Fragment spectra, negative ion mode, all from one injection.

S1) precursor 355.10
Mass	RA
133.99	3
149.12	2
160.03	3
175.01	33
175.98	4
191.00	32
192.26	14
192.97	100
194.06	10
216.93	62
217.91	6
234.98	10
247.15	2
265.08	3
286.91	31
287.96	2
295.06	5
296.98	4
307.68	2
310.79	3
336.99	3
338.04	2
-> Best ion formula, uncertain: C16H19O9-. The call may need more than this one scan. Retention time: 21.2 min. CE 35.

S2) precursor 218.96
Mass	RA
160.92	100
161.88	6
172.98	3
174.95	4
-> Best ion formula, uncertain: C8H5Cl2O3-. The call may need more than this one scan. Retention time: 21.3 min. CE 35.

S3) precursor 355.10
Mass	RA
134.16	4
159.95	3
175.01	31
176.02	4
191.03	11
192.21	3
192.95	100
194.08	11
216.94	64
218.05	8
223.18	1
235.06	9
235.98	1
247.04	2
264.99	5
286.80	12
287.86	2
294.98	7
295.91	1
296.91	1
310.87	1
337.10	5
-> Best ion formula, uncertain: C16H19O9-. The call may need more than this one scan. Retention time: 22.1 min. CE 35.

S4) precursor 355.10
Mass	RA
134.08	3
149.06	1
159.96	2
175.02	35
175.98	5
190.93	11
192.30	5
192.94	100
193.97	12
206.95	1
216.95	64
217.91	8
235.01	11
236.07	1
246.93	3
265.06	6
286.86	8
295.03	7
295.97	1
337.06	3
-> Best ion formula, uncertain: C16H19O9-. The call may need more than this one scan. Retention time: 22.1 min. CE 35.

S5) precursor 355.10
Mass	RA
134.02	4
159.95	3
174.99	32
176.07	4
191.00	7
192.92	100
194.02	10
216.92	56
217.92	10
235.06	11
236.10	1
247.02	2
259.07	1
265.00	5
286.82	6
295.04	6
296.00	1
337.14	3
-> Best ion formula, uncertain: C16H19O9-. The call may need more than this one scan. Retention time: 22.1 min. CE 35.

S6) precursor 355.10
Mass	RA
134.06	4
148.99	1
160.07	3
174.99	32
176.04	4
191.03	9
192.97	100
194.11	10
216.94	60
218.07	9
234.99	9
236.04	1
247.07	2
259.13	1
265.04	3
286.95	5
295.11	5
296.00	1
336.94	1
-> Best ion formula, uncertain: C16H19O9-. The call may need more than this one scan. Retention time: 22.2 min. CE 35.

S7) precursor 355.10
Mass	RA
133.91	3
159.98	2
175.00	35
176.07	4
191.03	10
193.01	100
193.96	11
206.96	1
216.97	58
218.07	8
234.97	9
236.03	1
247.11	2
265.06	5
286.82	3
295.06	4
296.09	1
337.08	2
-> Best ion formula, uncertain: C16H19O9-. The call may need more than this one scan. Retention time: 22.2 min. CE 35.

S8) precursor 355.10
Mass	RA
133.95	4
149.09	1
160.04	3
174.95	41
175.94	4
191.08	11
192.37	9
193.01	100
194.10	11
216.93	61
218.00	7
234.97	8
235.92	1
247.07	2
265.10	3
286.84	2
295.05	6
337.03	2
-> Best ion formula, uncertain: C16H19O9-. The call may need more than this one scan. Retention time: 22.3 min. CE 35.

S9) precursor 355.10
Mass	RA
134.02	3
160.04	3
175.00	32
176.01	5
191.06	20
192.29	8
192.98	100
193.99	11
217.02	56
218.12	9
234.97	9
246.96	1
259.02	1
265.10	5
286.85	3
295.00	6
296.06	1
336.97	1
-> Best ion formula, uncertain: C16H19O9-. The call may need more than this one scan. Retention time: 22.3 min. CE 35.

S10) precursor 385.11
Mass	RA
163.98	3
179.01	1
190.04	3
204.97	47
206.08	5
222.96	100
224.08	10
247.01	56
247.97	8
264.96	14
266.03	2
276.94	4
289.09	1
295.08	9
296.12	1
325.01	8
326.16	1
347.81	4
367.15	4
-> Best ion formula, uncertain: C17H21O10-. The call may need more than this one scan. Retention time: 22.3 min. CE 35.

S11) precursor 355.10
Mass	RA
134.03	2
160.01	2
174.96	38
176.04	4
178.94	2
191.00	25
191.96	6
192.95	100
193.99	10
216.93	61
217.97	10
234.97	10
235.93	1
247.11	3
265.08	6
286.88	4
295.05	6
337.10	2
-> Best ion formula, uncertain: C16H19O9-. The call may need more than this one scan. Retention time: 22.3 min. CE 35.

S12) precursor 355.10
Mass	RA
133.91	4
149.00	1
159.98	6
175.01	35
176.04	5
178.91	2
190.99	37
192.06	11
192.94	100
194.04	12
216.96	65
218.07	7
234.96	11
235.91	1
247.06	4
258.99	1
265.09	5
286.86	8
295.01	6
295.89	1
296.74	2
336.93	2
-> Best ion formula, uncertain: C16H19O9-. The call may need more than this one scan. Retention time: 22.4 min. CE 35.

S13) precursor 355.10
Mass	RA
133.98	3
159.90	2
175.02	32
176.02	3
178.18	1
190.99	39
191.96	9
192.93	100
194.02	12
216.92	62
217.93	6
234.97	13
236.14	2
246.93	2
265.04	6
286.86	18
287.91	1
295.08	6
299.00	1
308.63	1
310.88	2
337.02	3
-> Best ion formula, uncertain: C16H19O9-. The call may need more than this one scan. Retention time: 22.4 min. CE 35.

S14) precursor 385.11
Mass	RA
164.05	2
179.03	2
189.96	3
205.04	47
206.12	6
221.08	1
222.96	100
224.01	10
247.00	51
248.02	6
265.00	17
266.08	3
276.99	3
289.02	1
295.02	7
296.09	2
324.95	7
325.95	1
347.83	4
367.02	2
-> Best ion formula, uncertain: C17H21O10-. The call may need more than this one scan. Retention time: 22.5 min. CE 35.

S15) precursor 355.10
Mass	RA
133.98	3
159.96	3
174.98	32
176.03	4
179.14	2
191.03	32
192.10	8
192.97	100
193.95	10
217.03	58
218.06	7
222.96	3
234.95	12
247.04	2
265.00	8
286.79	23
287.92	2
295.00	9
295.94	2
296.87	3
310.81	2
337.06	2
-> Best ion formula, uncertain: C16H19O9-. The call may need more than this one scan. Retention time: 22.5 min. CE 35.
